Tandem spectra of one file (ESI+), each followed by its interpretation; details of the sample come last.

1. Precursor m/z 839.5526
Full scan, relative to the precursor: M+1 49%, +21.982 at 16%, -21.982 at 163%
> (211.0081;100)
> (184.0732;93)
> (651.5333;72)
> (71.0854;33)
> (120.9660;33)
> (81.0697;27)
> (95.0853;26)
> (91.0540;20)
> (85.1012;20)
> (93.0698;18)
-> Low-mass fragments fit 95.0853 C7H11+, 93.0698 C7H9+, 91.0540 C7H7+, 85.1012 C6H13+, 81.0697 C6H9+, 71.0854 C5H11+. Often a marker: 91.0540 (benzyl or tropylium); isomers are possible. Eluted at 686 s.

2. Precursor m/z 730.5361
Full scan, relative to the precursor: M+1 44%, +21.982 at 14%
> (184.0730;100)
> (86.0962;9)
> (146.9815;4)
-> Likely formula C40H76NO8P ([M+H]+, ion C40H77NO8P+). Class: Glycerophospholipids. Eluted at 686 s.
Peak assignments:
  m/z 184.0730 C5H15NO4P+
  m/z 86.0962 C5H12N+

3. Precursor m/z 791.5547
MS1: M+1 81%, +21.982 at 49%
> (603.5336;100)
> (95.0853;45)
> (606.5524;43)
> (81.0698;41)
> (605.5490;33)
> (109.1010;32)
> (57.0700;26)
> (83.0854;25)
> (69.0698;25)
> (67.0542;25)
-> Low-mass fragments fit 109.1010 C8H13+, 95.0853 C7H11+, 83.0854 C6H11+, 81.0698 C6H9+, 69.0698 C5H9+, 67.0542 C5H7+, 57.0700 C4H9+. Eluted at 687 s.

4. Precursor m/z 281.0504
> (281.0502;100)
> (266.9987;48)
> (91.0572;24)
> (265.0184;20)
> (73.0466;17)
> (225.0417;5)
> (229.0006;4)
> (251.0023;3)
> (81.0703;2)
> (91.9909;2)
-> Likely siloxane background ion. Eluted at 687 s.

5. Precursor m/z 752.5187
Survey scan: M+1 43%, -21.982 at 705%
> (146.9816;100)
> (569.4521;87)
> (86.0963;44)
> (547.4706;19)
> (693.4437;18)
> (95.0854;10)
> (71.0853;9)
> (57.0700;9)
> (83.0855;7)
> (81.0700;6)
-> Likely formula C40H76NO8P ([M+Na]+, ion C40H76NNaO8P+). Class: Glycerophospholipids. Eluted at 689 s.
Peak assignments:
  m/z 693.4437 C37H67NaO8P+ (C3H9N lost)
  m/z 146.9816 C2H5NaO4P+
  m/z 95.0854 C7H11+
  m/z 86.0963 C5H12N+
  m/z 83.0855 C6H11+
  m/z 81.0700 C6H9+
  m/z 71.0853 C5H11+
  m/z 57.0700 C4H9+

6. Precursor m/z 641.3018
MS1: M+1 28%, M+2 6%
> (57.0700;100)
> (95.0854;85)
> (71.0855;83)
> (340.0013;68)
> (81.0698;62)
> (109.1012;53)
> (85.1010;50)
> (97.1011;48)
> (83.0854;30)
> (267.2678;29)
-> Low-mass fragments fit 109.1012 C8H13+, 97.1011 C7H13+, 95.0854 C7H11+, 85.1010 C6H13+, 83.0854 C6H11+, 81.0698 C6H9+, 71.0855 C5H11+, 57.0700 C4H9+. Eluted at 689 s.

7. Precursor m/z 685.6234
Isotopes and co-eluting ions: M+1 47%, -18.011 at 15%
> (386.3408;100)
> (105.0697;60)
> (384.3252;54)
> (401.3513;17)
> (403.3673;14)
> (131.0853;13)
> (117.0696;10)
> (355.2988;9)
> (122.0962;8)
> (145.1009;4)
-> Best ion formula, uncertain: C44H81N2O3+. Eluted at 690 s.
Peak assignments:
  m/z 403.3673 C26H47N2O+
  m/z 401.3513 C26H45N2O+
  m/z 386.3408 C26H44NO+
  m/z 384.3252 C26H42NO+
  m/z 355.2988 C25H39O+
  m/z 145.1009 C11H13+
  m/z 131.0853 C10H11+
  m/z 122.0962 C8H12N+
  m/z 117.0696 C9H9+
  m/z 105.0697 C8H9+
Ranked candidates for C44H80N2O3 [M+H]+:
  CCCCCCCCCCCCCCCCCC(=O)NCc1cccc(CNC(=O)CCCCCCCCCCC(O)CCCCCC)c1 (0.15)
  CCCCCCCCCCCCCCCCCC(=O)NCc1ccc(CNC(=O)CCCCCCCCCCC(O)CCCCCC)cc1 (in silico) (0.04)
  something else (0.81)

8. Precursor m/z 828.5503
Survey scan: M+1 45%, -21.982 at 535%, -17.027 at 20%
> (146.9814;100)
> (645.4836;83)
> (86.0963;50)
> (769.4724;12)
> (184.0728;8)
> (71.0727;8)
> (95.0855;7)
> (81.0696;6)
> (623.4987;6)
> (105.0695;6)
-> Likely formula C46H80NO8P ([M+Na]+, ion C46H80NNaO8P+). Class: Glycerophospholipids. Eluted at 692 s.
Peak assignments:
  m/z 146.9814 C2H5NaO4P+
  m/z 105.0695 C8H9+
  m/z 95.0855 C7H11+
  m/z 86.0963 C5H12N+
  m/z 81.0696 C6H9+

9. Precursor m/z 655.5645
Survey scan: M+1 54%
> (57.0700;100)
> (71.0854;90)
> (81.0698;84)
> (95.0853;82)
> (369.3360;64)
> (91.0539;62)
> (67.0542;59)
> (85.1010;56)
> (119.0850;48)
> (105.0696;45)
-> Best ion formula, uncertain: C43H75O4+. Eluted at 693 s.
Peak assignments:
  m/z 369.3360 C23H45O3+
  m/z 119.0850 C9H11+
  m/z 105.0696 C8H9+
  m/z 95.0853 C7H11+
  m/z 91.0539 C7H7+
  m/z 85.1010 C6H13+
  m/z 81.0698 C6H9+
  m/z 71.0854 C5H11+
  m/z 67.0542 C5H7+
  m/z 57.0700 C4H9+

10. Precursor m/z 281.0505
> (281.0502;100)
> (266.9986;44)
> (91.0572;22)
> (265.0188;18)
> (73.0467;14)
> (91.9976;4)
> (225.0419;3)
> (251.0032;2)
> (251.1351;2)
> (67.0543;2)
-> Likely siloxane background ion. Eluted at 694 s.

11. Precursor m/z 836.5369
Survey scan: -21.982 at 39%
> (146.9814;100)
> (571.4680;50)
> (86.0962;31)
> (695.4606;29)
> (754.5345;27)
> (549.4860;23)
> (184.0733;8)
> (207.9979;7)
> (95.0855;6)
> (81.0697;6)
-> Low-mass fragments fit 95.0855 C7H11+, 86.0962 C5H12N+, 81.0697 C6H9+. Eluted at 694 s.

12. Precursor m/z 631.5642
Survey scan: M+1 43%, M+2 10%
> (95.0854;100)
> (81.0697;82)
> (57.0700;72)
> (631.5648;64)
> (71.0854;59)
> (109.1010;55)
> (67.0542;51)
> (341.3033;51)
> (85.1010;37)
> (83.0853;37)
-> Best ion formula, uncertain: C41H75O4+. Eluted at 696 s.
Peak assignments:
  m/z 631.5648 C41H75O4+ precursor
  m/z 341.3033 C21H41O3+
  m/z 109.1010 C8H13+
  m/z 95.0854 C7H11+
  m/z 85.1010 C6H13+
  m/z 83.0853 C6H11+
  m/z 81.0697 C6H9+
  m/z 71.0854 C5H11+
  m/z 67.0542 C5H7+
  m/z 57.0700 C4H9+

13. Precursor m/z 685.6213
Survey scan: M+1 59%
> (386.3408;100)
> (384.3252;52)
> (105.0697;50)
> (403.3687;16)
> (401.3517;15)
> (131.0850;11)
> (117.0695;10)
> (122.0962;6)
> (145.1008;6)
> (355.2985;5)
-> Best ion formula, uncertain: C44H81N2O3+. Eluted at 699 s.
Peak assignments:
  m/z 403.3687 C26H47N2O+
  m/z 401.3517 C26H45N2O+
  m/z 386.3408 C26H44NO+
  m/z 384.3252 C26H42NO+
  m/z 355.2985 C25H39O+
  m/z 145.1008 C11H13+
  m/z 131.0850 C10H11+
  m/z 122.0962 C8H12N+
  m/z 117.0695 C9H9+
  m/z 105.0697 C8H9+
Ranked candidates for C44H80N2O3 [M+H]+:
  CCCCCCCCCCCCCCCCCC(=O)NCc1cccc(CNC(=O)CCCCCCCCCCC(O)CCCCCC)c1 (0.15)
  CCCCCCCCCCCCCCCCCC(=O)NCc1ccc(CNC(=O)CCCCCCCCCCC(O)CCCCCC)cc1 (in silico) (0.04)
  something else (0.81)

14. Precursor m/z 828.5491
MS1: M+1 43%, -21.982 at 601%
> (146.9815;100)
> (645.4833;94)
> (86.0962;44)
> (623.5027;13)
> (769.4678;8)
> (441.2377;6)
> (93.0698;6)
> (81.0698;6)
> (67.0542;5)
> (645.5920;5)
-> Likely formula C46H80NO8P ([M+Na]+, ion C46H80NNaO8P+). Class: Glycerophospholipids. Eluted at 700 s.
Peak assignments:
  m/z 645.5920 C44H78NaO+
  m/z 623.5027 C41H67O4+
  m/z 146.9815 C2H5NaO4P+
  m/z 93.0698 C7H9+
  m/z 86.0962 C5H12N+
  m/z 81.0698 C6H9+
  m/z 67.0542 C5H7+

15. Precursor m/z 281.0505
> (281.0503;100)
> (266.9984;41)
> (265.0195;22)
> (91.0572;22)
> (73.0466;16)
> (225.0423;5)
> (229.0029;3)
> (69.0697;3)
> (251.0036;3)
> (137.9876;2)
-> Likely siloxane background ion. Eluted at 700 s.

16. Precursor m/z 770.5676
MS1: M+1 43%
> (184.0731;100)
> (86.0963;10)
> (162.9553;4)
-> Best ion formula, uncertain: C43H81NO8P+. Eluted at 704 s.
Peak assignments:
  m/z 184.0731 C5H15NO4P+
  m/z 86.0963 C5H12N+

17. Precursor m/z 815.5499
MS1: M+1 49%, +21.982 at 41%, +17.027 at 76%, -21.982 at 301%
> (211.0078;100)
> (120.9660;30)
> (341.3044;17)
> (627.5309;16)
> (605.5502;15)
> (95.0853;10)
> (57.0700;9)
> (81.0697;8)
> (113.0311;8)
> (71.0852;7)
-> Low-mass fragments fit 95.0853 C7H11+, 81.0697 C6H9+, 71.0852 C5H11+, 57.0700 C4H9+. Eluted at 705 s.

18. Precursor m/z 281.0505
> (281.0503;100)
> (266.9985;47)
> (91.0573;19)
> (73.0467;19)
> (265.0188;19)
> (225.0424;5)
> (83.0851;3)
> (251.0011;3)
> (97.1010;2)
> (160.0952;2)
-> Likely siloxane background ion. Eluted at 707 s.

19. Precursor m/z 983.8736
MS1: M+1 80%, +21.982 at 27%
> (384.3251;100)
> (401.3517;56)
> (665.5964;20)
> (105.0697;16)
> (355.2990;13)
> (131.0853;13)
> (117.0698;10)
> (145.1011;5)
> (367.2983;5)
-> Low-mass fragments fit 131.0853 C10H11+, 117.0698 C9H9+, 105.0697 C8H9+. Eluted at 710 s.

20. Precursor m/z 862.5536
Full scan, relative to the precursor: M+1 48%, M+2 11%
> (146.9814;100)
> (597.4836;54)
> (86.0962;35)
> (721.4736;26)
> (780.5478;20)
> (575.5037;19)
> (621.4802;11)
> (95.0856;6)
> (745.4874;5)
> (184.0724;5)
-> Best ion formula, uncertain: C46H82NNaO10P+. Another ion of the same compound would help confirm this. Eluted at 711 s.
Peak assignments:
  m/z 780.5478 C42H80NNaO8P+ (C4H2O2 lost)
  m/z 575.5037 C37H67O4+
  m/z 146.9814 C2H5NaO4P+
  m/z 95.0856 C7H11+
  m/z 86.0962 C5H12N+

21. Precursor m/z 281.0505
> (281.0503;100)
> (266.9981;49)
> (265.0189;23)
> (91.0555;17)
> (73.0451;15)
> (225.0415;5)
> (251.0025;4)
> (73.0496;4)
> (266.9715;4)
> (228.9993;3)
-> Likely siloxane background ion. Eluted at 714 s.

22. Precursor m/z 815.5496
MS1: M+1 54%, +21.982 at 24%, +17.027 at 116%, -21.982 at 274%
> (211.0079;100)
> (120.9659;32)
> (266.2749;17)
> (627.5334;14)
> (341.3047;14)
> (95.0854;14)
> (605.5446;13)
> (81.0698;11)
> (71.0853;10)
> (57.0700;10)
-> Low-mass fragments fit 95.0854 C7H11+, 81.0698 C6H9+, 71.0853 C5H11+, 57.0700 C4H9+. Eluted at 720 s.

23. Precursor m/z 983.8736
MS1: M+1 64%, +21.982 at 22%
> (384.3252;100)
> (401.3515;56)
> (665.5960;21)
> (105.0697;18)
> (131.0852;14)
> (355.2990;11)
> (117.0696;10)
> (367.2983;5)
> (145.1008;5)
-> Low-mass fragments fit 131.0852 C10H11+, 117.0696 C9H9+, 105.0697 C8H9+. Eluted at 723 s.

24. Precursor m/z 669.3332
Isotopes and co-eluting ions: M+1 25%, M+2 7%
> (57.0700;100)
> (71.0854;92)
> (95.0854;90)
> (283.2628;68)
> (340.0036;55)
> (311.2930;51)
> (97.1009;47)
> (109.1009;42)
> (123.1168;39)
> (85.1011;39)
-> Low-mass fragments fit 123.1168 C9H15+, 109.1009 C8H13+, 97.1009 C7H13+, 95.0854 C7H11+, 85.1011 C6H13+, 71.0854 C5H11+, 57.0700 C4H9+. Eluted at 727 s.

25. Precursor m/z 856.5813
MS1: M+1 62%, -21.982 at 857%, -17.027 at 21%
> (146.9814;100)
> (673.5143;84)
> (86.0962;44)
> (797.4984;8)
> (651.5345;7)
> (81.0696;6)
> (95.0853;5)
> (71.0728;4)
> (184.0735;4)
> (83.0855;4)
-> Likely the lipid PC 40:6 (C48H84NO8P, [M+Na]+). Eluted at 729 s.
Peak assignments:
  m/z 651.5345 C43H71O4+
  m/z 146.9814 C2H5NaO4P+
  m/z 95.0853 C7H11+
  m/z 86.0962 C5H12N+
  m/z 83.0855 C6H11+
  m/z 81.0696 C6H9+

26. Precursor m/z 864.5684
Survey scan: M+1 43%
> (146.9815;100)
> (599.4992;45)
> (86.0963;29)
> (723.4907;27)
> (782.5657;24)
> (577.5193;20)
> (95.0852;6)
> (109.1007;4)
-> Low-mass fragments fit 95.0852 C7H11+, 86.0963 C5H12N+. Eluted at 731 s.

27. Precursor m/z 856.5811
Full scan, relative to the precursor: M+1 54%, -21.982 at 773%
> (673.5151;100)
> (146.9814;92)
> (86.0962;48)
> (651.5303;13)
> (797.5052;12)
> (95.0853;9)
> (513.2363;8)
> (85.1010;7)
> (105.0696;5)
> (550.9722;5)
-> Likely formula C48H84NO8P ([M+Na]+, ion C48H84NNaO8P+). Class: Glycerophospholipids. Eluted at 740 s.
Peak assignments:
  m/z 797.5052 C45H75NaO8P+ (C3H9N lost)
  m/z 513.2363 C27H39NaO6P+
  m/z 146.9814 C2H5NaO4P+
  m/z 105.0696 C8H9+
  m/z 95.0853 C7H11+
  m/z 86.0962 C5H12N+
  m/z 85.1010 C6H13+

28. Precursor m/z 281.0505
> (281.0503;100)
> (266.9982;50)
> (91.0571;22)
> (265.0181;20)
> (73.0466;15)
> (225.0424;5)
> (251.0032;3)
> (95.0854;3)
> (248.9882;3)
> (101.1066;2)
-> Likely siloxane background ion. Eluted at 741 s.

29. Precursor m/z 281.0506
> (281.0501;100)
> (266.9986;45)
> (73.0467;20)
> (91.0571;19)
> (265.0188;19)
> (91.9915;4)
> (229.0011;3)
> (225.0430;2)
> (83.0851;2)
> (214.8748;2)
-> Likely siloxane background ion. Eluted at 748 s.

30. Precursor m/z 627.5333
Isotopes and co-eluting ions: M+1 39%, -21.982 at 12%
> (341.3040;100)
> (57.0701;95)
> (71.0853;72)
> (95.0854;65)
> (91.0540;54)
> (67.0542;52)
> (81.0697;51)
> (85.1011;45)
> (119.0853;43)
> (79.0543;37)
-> Best ion formula, uncertain: C41H71O4+. Eluted at 751 s.
Peak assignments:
  m/z 341.3040 C21H41O3+
  m/z 119.0853 C9H11+
  m/z 95.0854 C7H11+
  m/z 91.0540 C7H7+
  m/z 85.1011 C6H13+
  m/z 81.0697 C6H9+
  m/z 79.0543 C6H7+
  m/z 71.0853 C5H11+
  m/z 67.0542 C5H7+
  m/z 57.0701 C4H9+

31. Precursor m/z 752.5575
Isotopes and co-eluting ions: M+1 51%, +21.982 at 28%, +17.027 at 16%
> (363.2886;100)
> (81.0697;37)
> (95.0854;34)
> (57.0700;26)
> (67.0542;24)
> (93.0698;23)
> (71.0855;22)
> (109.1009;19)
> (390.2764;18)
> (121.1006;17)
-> Likely the lipid PE O-38:5 (C43H78NO7P, [M+H]+). Eluted at 753 s.
Peak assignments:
  m/z 390.2764 C20H41NO4P+
  m/z 363.2886 C23H39O3+
  m/z 121.1006 C9H13+
  m/z 109.1009 C8H13+
  m/z 95.0854 C7H11+
  m/z 93.0698 C7H9+
  m/z 81.0697 C6H9+
  m/z 71.0855 C5H11+
  m/z 67.0542 C5H7+
  m/z 57.0700 C4H9+

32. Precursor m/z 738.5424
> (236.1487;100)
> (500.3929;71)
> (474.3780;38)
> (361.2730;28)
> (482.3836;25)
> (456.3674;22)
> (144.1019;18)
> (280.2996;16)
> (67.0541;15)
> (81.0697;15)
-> Best ion formula, uncertain: C42H77NO7P+. The spectrum may be mixed. Eluted at 753 s.

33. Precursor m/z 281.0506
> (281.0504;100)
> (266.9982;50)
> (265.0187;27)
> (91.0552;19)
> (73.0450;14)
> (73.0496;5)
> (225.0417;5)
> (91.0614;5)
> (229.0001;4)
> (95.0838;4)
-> Likely siloxane background ion. Eluted at 755 s.

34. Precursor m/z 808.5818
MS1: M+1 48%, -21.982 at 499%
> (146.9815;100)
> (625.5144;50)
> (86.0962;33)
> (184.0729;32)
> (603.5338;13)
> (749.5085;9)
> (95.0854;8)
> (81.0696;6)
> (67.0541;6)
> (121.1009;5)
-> Likely formula C44H84NO8P ([M+Na]+, ion C44H84NNaO8P+). Class: Glycerophospholipids. Eluted at 757 s.
Peak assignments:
  m/z 749.5085 C41H75NaO8P+ (C3H9N lost)
  m/z 603.5338 C39H71O4+
  m/z 146.9815 C2H5NaO4P+
  m/z 121.1009 C9H13+
  m/z 95.0854 C7H11+
  m/z 86.0962 C5H12N+
  m/z 81.0696 C6H9+
  m/z 67.0541 C5H7+

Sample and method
Species: Homo sapiens
Instrument: Thermo Q Exactive Orbitrap
Preparation in this study: Cells washed with saline, scraped into cold methanol with internal standards; polar lipids analysed on a C18 column (A549 also on C30), positive mode, Q Exactive Orbitrap, full scan 220-2500 m/z at 140,000 resolution.
Run details: treatment: 13C3 serine tracer; method: reversed phase C18, positive mode; material: lung cancer cells; time: 24 hours; genotype: wild type; strain: A549
Study: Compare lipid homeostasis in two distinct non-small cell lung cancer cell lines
